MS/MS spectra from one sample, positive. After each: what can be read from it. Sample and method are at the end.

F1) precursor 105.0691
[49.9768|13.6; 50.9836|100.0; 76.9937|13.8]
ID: The ion is C8H9+. This scan alone may not settle the call. Some main peaks are unassigned, so the spectrum may be mixed. Elutes at 114 s.

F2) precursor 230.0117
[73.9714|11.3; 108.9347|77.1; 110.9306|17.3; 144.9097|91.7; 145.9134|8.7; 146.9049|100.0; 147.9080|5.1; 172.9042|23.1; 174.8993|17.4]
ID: Likely inorganic or metal-containing ion. (p = 0.80). Elutes at 108 s.

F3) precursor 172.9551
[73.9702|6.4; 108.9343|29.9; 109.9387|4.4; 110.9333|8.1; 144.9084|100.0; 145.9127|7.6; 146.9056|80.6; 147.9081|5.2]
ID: Likely inorganic or metal-containing ion. (p = 0.80). Elutes at 108 s.

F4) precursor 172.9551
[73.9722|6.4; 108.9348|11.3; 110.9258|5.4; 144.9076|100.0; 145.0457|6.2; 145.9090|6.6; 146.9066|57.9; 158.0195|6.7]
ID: Likely inorganic or metal-containing ion. (p = 0.80). Elutes at 112 s.

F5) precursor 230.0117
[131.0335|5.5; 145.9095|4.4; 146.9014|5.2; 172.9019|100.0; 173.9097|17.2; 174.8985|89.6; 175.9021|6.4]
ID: Likely inorganic or metal-containing ion. This scan alone may not settle the call. (p = 0.78). Elutes at 110 s.

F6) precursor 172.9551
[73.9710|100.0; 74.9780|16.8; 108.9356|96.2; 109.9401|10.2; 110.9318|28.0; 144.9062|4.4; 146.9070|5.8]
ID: Likely inorganic or metal-containing ion. (p = 0.80). Elutes at 108 s.

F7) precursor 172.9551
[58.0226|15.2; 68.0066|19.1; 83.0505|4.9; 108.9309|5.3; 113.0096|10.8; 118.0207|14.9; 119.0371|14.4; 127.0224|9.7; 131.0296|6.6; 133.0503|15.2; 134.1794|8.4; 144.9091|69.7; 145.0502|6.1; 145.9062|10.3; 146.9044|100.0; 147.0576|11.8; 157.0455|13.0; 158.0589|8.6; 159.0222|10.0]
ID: Likely inorganic or metal-containing ion. This scan alone may not settle the call. (p = 0.78). Elutes at 114 s.

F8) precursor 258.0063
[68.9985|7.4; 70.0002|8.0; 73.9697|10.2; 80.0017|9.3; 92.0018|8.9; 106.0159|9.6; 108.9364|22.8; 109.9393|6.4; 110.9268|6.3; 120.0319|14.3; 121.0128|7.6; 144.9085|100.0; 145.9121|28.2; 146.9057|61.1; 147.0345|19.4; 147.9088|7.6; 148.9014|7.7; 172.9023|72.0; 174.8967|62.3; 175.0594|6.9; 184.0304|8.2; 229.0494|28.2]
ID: The ion is C11H10Cl2NO2+. This scan alone may not settle the call. Some main peaks are unassigned, so the spectrum may be mixed. Elutes at 110 s.

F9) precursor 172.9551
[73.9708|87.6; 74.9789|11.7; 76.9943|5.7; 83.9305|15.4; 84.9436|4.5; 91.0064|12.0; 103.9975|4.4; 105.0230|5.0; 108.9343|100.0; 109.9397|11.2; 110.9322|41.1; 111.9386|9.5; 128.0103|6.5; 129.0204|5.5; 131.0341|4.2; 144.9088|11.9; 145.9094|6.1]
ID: Likely inorganic or metal-containing ion. (p = 0.80). Elutes at 114 s.

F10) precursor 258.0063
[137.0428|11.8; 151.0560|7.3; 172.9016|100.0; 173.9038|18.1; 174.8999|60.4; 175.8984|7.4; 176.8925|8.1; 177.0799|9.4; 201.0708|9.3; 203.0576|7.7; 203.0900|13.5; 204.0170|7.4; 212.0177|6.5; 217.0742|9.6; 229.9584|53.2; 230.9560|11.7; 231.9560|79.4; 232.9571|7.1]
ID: The ion is C11H10Cl2NO2+. This scan alone may not settle the call. Some main peaks are unassigned, so the spectrum may be mixed. Elutes at 110 s.

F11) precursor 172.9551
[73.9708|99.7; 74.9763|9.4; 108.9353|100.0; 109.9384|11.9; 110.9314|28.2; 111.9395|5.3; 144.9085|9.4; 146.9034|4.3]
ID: Likely inorganic or metal-containing ion. (p = 0.80). Elutes at 112 s.

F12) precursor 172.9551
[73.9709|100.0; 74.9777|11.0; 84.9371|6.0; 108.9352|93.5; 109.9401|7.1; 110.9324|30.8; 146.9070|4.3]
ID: Likely inorganic or metal-containing ion. (p = 0.80). Elutes at 111 s.

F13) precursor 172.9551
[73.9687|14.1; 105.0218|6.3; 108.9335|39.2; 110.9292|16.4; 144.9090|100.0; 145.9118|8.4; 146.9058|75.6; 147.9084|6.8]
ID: Likely inorganic or metal-containing ion. (p = 0.80). Elutes at 112 s.

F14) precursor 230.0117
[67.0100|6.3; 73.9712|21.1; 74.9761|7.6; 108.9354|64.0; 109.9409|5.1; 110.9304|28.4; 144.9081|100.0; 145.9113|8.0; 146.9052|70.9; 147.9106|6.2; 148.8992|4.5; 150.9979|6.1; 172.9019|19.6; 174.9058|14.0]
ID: Likely inorganic or metal-containing ion. (p = 0.80). Elutes at 111 s.

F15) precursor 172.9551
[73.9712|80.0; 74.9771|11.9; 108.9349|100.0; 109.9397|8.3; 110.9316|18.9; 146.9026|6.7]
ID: Likely inorganic or metal-containing ion. (p = 0.80). Elutes at 109 s.

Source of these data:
Source: Antarctic bacteria
Acquired on: Agilent QTOF
Treatment: sodium nitroprusside (SNP)
Project: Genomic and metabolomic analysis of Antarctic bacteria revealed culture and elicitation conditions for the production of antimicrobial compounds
